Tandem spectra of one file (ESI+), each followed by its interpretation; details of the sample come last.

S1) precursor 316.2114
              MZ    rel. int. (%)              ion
         71.0495               26         C4H7O+
         84.0809               23
         86.0965               68
         99.0441               32        C5H7O2+
        101.0598               12        C5H9O2+
        112.0759               37
        130.0655               18
        130.0866              100
        132.0811               22
        144.0811               22
        155.1065               11 C9H15O2+ (loss of C7H15NO3)
        159.0917               58
        165.0547               30 C9H9O3+ (loss of C7H21NO2)
        170.0601               15
        183.1021               15 C10H15O3+ (loss of C6H15NO2)
        188.0709               54
        205.0975               29
        265.1435               15
        281.1385               12
        283.1543               12
        301.1546               34
        316.2118               29      precursor
Call: Best ion formula, uncertain: C16H30NO5+. This scan alone may not settle the call. RT = 2.7 min

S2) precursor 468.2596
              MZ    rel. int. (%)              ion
         70.0654               34
         81.0700               14          C6H9+
         83.0856               14         C6H11+
         84.0809               15
         86.0966               56
         95.0492               17         C6H7O+
        110.0714               34
        116.0710               16
        120.0810               23
        126.0918               28
        127.0503               20
        137.0601               18        C8H9O2+
        156.0769               23
        163.0752               19      C10H11O2+
        164.0707               13      C9H10NO2+
        167.0704              100       C9H11O3+
        180.1020               30     C10H14NO2+
        187.1444               27
        193.0868               17      C11H13O3+
        210.1130               15     C11H16NO3+
        344.1495               21
        468.2652               17      precursor
Call: The ion is C24H38NO8+. This scan alone may not settle the call. RT = 3.0 min

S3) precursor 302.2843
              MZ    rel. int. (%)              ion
         57.0704                2
         58.0656               21         C3H8N+
         67.0546                1
         69.0702                1
         81.0700                1
         83.0857                2
         90.9767                1
         91.0542               56          C7H7+
         91.8890                1
         92.0576                5
         93.0698                1
         95.0855                1
         97.1013                1
        109.1014                2
        113.0598                2
        123.1170                1
        137.0963                1
        210.2220               26 C14H28N+ (loss of C7H8)
        211.2252                4
        249.1852                1
        267.1952                1
        302.2843              100      precursor
Call: C21H36N+; most likely C21H36N as [M]+. No structure assigned. RT = 4.9 min.
Chance of each structure for C21H36N [M]+: C=CCCCCCCCCCC[N+](C)(C)Cc1ccccc1 (in silico): 0.23; something else: 0.77

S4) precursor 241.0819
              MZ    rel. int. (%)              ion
         70.0655               14 C4H8N+ (loss of C6H5NO5)
         83.0493                9 C5H7O+ (loss of C5H6N2O4)
         87.0441               22 C4H7O2+ (loss of C6H6N2O3)
         95.0492                8 C6H7O+ (loss of C4H6N2O4)
         99.0443               20 C5H7O2+ (loss of C5H6N2O3)
        100.0758               11 C5H10NO+ (loss of C5H3NO4)
        101.0599               12 C5H9O2+ (loss of C5H4N2O3)
        123.0807               10 C8H11O+ (loss of C2H2N2O4)
        138.0191               15 C6H4NO3+ (loss of C4H9NO2)
        143.1071               11
        161.0961               11
        165.0911                9
        167.0704                8 C9H11O3+ (loss of CH2N2O2)
        178.0867               10
        195.0660                8
        196.0973               12
        206.0815               12
        223.0714               49 C10H11N2O4+ (loss of H2O)
        223.1079                9
        224.0554              100 C10H10NO5+ (loss of NH3)
        224.0919               13
        225.0588               15
Call: The ion is C10H13N2O5+. This scan alone may not settle the call. RT = 1.7 min

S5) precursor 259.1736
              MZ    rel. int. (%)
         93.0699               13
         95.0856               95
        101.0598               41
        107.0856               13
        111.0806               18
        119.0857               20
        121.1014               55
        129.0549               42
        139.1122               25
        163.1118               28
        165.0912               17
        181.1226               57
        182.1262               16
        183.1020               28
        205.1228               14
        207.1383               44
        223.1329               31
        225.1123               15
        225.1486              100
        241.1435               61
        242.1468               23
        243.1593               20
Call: Low-mass fragments fit 139.1122 C9H15O+, 111.0806 C7H11O+, 101.0598 C5H9O2+, 95.0856 C7H11+. No formula scored well. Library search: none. RT = 3.2 min

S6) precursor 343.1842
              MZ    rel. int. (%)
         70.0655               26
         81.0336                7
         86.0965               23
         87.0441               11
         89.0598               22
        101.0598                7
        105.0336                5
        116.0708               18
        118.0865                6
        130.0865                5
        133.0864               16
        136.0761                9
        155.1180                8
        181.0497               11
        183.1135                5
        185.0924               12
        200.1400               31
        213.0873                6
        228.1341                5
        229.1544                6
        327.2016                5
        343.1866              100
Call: Low-mass fragments fit 155.1180 C8H15N2O+, 136.0761 C8H10NO+, 133.0864 C6H13O3+, 130.0865 C6H12NO2+, 118.0865 C5H12NO2+, 116.0708 C5H10NO2+, 101.0598 C5H9O2+, 89.0598 C4H9O2+, 87.0441 C4H7O2+, 86.0965 C5H12N+, 81.0336 C5H5O+, 70.0655 C4H8N+. Often a marker: 136.0761 (tyrosine immonium), 133.0864 (polyethylene glycol unit), 89.0598 (polyethylene glycol unit); isomers are possible. No formula scored well. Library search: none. RT = 1.3 min

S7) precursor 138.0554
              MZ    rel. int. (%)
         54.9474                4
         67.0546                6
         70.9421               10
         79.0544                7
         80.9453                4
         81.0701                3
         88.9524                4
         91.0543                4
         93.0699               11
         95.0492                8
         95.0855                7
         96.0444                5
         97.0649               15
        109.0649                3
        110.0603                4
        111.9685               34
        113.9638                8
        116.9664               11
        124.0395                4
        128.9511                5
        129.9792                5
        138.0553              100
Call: Best ion formula, uncertain: C7H8NO2+. RT = 1.6 min

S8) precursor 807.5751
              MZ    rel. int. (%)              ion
         53.0065                1
         69.0338               12         C4H5O+
         70.0374                1
         91.8886                2
         96.9471                1
        108.0621                1
        112.8806                1
        114.0689                1
        125.0964                1
        130.9015                2
        207.8181                1
        245.1383                1
        293.2119                1
        328.2938                2
        341.7942                1
        413.2694                2
        415.2820              100    C24H40NaO4+
        416.2854               24
        417.2893                3
        433.2924                2
        692.1296                2
        780.1776                2
Call: Best ion formula, uncertain: C48H80NaO8+. RT = 5.0 min

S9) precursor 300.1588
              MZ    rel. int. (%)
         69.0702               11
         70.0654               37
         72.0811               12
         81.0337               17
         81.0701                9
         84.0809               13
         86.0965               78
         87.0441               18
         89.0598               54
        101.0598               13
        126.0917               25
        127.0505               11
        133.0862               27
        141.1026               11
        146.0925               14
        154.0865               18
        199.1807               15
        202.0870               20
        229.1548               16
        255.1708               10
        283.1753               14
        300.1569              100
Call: Low-mass fragments fit 154.0865 C8H12NO2+, 141.1026 C7H13N2O+, 133.0862 C6H13O3+, 126.0917 C7H12NO+, 101.0598 C5H9O2+, 89.0598 C4H9O2+, 87.0441 C4H7O2+, 86.0965 C5H12N+, 84.0809 C5H10N+, 81.0701 C6H9+, 81.0337 C5H5O+, 72.0811 C4H10N+, 70.0654 C4H8N+, 69.0702 C5H9+. Often a marker: 133.0862 (polyethylene glycol unit), 89.0598 (polyethylene glycol unit), 86.0965 (leucine or isoleucine immonium); isomers are possible. No formula scored well. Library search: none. RT = 1.3 min

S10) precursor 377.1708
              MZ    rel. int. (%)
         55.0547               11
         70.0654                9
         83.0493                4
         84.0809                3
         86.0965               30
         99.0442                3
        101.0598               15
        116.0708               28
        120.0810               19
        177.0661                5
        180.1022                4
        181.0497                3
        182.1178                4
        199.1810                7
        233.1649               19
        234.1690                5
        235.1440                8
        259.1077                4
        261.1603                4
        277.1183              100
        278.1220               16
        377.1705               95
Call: Formula candidates: C19H25N2O6+ (score 0.87, explains 91%). If right, neutral C19H24N2O6, [M+H]+. Assuming C19H25N2O6+: assigned ions: 277.1183 C14H17N2O4+, 259.1077 C14H15N2O3+, 235.1440 C13H19N2O2+, 233.1649 C14H21N2O+, 182.1178 C10H16NO2+, 177.0661 C9H9N2O2+, 120.0810 C8H10N+, 116.0708 C5H10NO2+, 101.0598 C5H9O2+, 86.0965 C5H12N+, 83.0493 C5H7O+, 70.0654 C4H8N+, 55.0547 C4H7+. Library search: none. RT = 2.6 min

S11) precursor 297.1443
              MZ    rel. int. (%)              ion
         55.0547               10          C4H7+
         70.0654                8         C4H8N+
         83.0492                8         C5H7O+
         87.0442               18        C4H7O2+
        101.0599               18 C5H9O2+ (loss of C9H12N2O3)
        116.0706                5 C5H10NO2+ (loss of C9H11NO3)
        120.0811               10 C8H10N+ (loss of C6H11NO5)
        166.0863                7 C9H12NO2+ (loss of C5H9NO3)
        178.0866                6 C10H12NO2+ (loss of C4H9NO3)
        179.0818               25 C9H11N2O2+ (loss of C5H10O3)
        180.0653                4 C9H10NO3+ (loss of C5H11NO2)
        197.0379                5
        215.0002                6
        222.0757                5 C11H12NO4+ (loss of C3H9NO)
        234.1127               17 C13H16NO3+ (loss of CH5NO2)
        252.1223                9
        262.1075               13 C14H16NO4+ (loss of H2O + NH3)
        279.1340              100 C14H19N2O4+ (loss of H2O)
        280.1172               47
        280.1359               14
        280.1657                5
        297.1439               74      precursor
Call: Best ion formula, uncertain: C14H21N2O5+. This ion alone may not settle the call. RT = 0.8 min

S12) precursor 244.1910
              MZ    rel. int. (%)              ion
         86.0601                7 C4H8NO+ (loss of C9H18O2)
         86.0965              100 C5H12N+ (loss of C8H14O3)
         93.0699                3
         95.0492               22 C6H7O+ (loss of C7H19NO2)
         95.0856                5 C7H11+ (loss of C6H15NO3)
         96.0444               18 C5H6NO+ (loss of C8H20O2)
         99.0441               35 C5H7O2+ (loss of C8H19NO)
        103.0543               13 C8H7+ (loss of C5H19NO3)
        107.0492                7 C7H7O+ (loss of C6H19NO2)
        109.0650               15 C7H9O+ (loss of C6H17NO2)
        131.0495               16
        132.1022                5 C6H14NO2+ (loss of C7H12O)
        133.1015                4
        135.0807                8
        143.1069                7 C8H15O2+ (loss of C5H11NO)
        151.1119               13 C10H15O+ (loss of C3H11NO2)
        153.0912               25
        169.1224               18 C10H17O2+ (loss of C3H9NO)
        193.1228                4
        211.1332               30
        229.1434                3
        244.1908                8      precursor
Call: C13H26NO3+; most likely C13H25NO3 as [M+H]+. No structure assigned. RT = 2.3 min

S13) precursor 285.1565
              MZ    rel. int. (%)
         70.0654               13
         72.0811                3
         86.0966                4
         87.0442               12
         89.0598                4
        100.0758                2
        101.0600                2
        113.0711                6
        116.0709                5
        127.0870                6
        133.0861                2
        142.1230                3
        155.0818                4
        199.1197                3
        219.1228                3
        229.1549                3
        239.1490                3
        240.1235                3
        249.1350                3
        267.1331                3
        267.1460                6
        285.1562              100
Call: Precursor loses H2O to 267.1460, 2 H2O to 249.1350. Formula candidates: C12H21N4O4+ (score 0.67, explains 88%). If right, neutral C12H20N4O4, [M+H]+. Assuming C12H21N4O4+: peaks explained: 267.1460 C12H19N4O3+, 249.1350 C12H17N4O2+, 229.1549 C11H21N2O3+, 199.1197 C8H15N4O2+, 155.0818 C7H11N2O2+, 142.1230 C8H16NO+, 133.0861 C6H13O3+, 127.0870 C6H11N2O+, 116.0709 C5H10NO2+, 113.0711 C5H9N2O+, 101.0600 C5H9O2+, 100.0758 C5H10NO+, 89.0598 C4H9O2+, 87.0442 C4H7O2+, 86.0966 C5H12N+, 72.0811 C4H10N+, 70.0654 C4H8N+. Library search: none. RT = 1.5 min

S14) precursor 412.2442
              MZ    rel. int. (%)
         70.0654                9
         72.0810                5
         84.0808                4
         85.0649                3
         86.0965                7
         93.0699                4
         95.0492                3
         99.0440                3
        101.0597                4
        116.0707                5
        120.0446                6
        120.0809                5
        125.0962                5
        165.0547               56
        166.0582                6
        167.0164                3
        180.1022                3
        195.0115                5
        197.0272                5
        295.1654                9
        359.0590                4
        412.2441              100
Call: Low-mass fragments fit 125.0962 C8H13O+, 120.0809 C8H10N+, 116.0707 C5H10NO2+, 101.0597 C5H9O2+, 99.0440 C5H7O2+, 95.0492 C6H7O+, 93.0699 C7H9+, 86.0965 C5H12N+, 85.0649 C5H9O+, 84.0808 C5H10N+, 72.0810 C4H10N+, 70.0654 C4H8N+. Often a marker: 70.0654 (proline immonium); isomers are possible. No formula scored well. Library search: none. RT = 2.8 min

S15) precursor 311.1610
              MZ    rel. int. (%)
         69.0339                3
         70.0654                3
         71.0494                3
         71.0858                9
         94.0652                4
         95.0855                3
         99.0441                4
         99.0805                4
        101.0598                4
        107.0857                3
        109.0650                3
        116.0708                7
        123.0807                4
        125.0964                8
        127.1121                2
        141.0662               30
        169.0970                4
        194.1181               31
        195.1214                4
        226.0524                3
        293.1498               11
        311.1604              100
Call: Precursor loses H2O to 293.1498. Formula candidates: C15H23N2O5+ (score 0.71, explains 92%). If right, neutral C15H22N2O5, [M+H]+. Assuming C15H23N2O5+: fragment formulas: 293.1498 C15H21N2O4+, 194.1181 C11H16NO2+, 169.0970 C8H13N2O2+, 141.0662 C6H9N2O2+, 127.1121 C8H15O+, 125.0964 C8H13O+, 123.0807 C8H11O+, 116.0708 C5H10NO2+, 109.0650 C7H9O+, 107.0857 C8H11+, 101.0598 C5H9O2+, 99.0805 C6H11O+, 99.0441 C5H7O2+, 95.0855 C7H11+, 94.0652 C6H8N+, 71.0858 C5H11+, 71.0494 C4H7O+, 70.0654 C4H8N+, 69.0339 C4H5O+. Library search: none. RT = 2.6 min

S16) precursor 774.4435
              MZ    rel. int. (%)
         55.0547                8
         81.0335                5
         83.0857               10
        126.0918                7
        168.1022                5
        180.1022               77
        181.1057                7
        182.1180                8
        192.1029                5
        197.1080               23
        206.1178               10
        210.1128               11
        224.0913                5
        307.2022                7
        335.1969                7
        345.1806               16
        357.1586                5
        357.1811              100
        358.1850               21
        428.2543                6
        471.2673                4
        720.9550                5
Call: Low-mass fragments fit 126.0918 C7H12NO+, 83.0857 C6H11+, 55.0547 C4H7+. No formula scored well. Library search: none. RT = 3.8 min

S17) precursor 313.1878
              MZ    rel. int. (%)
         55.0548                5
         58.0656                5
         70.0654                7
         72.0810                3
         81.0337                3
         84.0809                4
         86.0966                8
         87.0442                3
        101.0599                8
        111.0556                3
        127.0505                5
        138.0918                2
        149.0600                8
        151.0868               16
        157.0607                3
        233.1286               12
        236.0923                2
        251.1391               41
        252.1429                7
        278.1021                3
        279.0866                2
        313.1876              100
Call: Low-mass fragments fit 157.0607 C6H9N2O3+, 151.0868 C8H11N2O+, 138.0918 C8H12NO+, 127.0505 C5H7N2O2+, 111.0556 C5H7N2O+, 101.0599 C5H9O2+, 87.0442 C4H7O2+, 86.0966 C5H12N+, 84.0809 C5H10N+, 81.0337 C5H5O+, 72.0810 C4H10N+, 70.0654 C4H8N+, 58.0656 C3H8N+, 55.0548 C4H7+. Often a marker: 86.0966 (leucine or isoleucine immonium), 70.0654 (proline immonium); isomers are possible. No formula scored well. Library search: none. RT = 2.3 min

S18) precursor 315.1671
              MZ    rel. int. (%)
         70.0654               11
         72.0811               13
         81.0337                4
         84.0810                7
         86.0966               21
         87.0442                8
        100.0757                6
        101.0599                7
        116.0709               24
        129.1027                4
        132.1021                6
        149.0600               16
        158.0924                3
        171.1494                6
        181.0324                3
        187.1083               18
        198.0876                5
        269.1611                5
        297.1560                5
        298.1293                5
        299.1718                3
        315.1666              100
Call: Precursor loses H2O to 297.1560, CH2O2 to 269.1611. Formula candidates: C13H23N4O5+ (score 0.68, explains 96%). If right, neutral C13H22N4O5, [M+H]+. Assuming C13H23N4O5+: assigned ions: 297.1560 C13H21N4O4+, 269.1611 C12H21N4O3+, 198.0876 C8H12N3O3+, 187.1083 C8H15N2O3+, 171.1494 C9H19N2O+, 158.0924 C6H12N3O2+, 149.0600 C9H9O2+, 132.1021 C6H14NO2+, 129.1027 C6H13N2O+, 116.0709 C5H10NO2+, 101.0599 C5H9O2+, 100.0757 C5H10NO+, 87.0442 C4H7O2+, 86.0966 C5H12N+, 84.0810 C5H10N+, 81.0337 C5H5O+, 72.0811 C4H10N+, 70.0654 C4H8N+. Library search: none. RT = 0.9 min

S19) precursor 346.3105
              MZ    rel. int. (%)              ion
         57.0703               12          C4H9+
         64.9777                7
         67.0546                7          C5H7+
         69.0702                8          C5H9+
         71.0858               11         C5H11+
         81.0700               20          C6H9+
         83.0857                8         C6H11+
         91.0543               65          C7H7+
         95.0856               18         C7H11+
         97.1013                6         C7H13+
        109.1013                8         C8H13+
        113.0598               10
        121.1014                6         C9H13+
        136.1125               13        C9H14N+
        209.1174                9
        211.2060               80 C14H27O+ (loss of C9H13N)
        212.2096               14
        254.2479                8 C16H32NO+ (loss of C7H8)
        267.1590               13
        293.2108               13
        311.2216                8
        346.3105              100      precursor
Call: C23H40NO+; most likely C23H40NO as [M]+. No structure assigned. RT = 4.9 min.
Chance of each structure for C23H40NO [M]+: CCCCCCCCCC(=O)CCCC[N+](C)(C)Cc1ccccc1 (in silico): 0.19; something else: 0.81

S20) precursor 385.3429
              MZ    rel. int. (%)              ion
         72.0810               20        C4H10N+
         81.0701                5          C6H9+
         93.0701                5          C7H9+
         95.0492              100         C6H7O+
         95.0855                7         C7H11+
         99.0441                5        C5H7O2+
        107.0857                8         C8H11+
        109.1013                6         C8H13+
        119.0857                4         C9H11+
        121.1016                6         C9H13+
        135.1171                4
        168.1020               13      C9H14NO2+
        180.1021               16     C10H14NO2+
        184.1337                4     C10H18NO2+
        226.1227               14
        293.1863                9
        315.1949                4
        350.3055               22 C22H40NO2+ (loss of H2O + NH3)
        351.3091                8
        367.3322               32 C22H43N2O2+ (loss of H2O)
        368.3361                6
        385.3428               15      precursor
Call: C22H45N2O3+; most likely C22H44N2O3 as [M+H]+. No structure assigned. This scan alone may not settle the call. RT = 4.2 min

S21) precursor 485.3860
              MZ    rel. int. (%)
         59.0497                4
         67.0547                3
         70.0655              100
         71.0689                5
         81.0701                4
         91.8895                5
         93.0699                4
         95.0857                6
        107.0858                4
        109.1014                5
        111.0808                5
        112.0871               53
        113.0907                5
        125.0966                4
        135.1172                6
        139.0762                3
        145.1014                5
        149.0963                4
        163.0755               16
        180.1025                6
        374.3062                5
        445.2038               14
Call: Low-mass fragments fit 135.1172 C10H15+, 112.0871 C5H10N3+, 95.0857 C7H11+, 70.0655 C4H8N+. Often a marker: 70.0655 (proline immonium); isomers are possible. No formula scored well. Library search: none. RT = 5.0 min

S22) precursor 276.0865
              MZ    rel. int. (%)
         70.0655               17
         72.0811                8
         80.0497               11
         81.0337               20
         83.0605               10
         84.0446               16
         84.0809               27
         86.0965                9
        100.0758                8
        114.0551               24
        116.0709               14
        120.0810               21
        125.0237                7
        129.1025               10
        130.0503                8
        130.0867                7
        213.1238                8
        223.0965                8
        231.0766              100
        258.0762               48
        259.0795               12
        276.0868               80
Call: Precursor loses H2O to 258.0762. Low-mass fragments fit 130.0867 C6H12NO2+, 130.0503 C5H8NO3+, 129.1025 C6H13N2O+, 125.0237 C6H5O3+, 120.0810 C8H10N+, 116.0709 C5H10NO2+, 114.0551 C5H8NO2+, 84.0446 C4H6NO+, 83.0605 C4H7N2+, 81.0337 C5H5O+, 80.0497 C5H6N+, 72.0811 C4H10N+, 70.0655 C4H8N+. Often a marker: 120.0810 (phenylalanine immonium), 84.0446 (glutamate or glutamine fragment), 70.0655 (proline immonium); isomers are possible. No formula scored well. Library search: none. RT = 1.0 min

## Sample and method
Organism: Homo sapiens
Mass spectrometer: Q Exactive
Study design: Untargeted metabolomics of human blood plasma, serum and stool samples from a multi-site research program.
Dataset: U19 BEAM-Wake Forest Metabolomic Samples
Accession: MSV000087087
